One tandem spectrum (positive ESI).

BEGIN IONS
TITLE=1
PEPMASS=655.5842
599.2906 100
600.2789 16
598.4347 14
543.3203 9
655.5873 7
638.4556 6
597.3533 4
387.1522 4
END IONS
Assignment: Best ion formula, uncertain: C38H80NaO6+. This ion alone may not settle the call. Some main peaks are unassigned, so the spectrum may be mixed. Eluted at 28.5 min.

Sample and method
Sample origin: Homo sapiens
Instrument: LTQ Orbitrap Velos
Material: Calu-3 2B4 cells
Time: 24 hours
Treatment: icMERS-CoV infection
Method: lipidomics, positive mode
Study: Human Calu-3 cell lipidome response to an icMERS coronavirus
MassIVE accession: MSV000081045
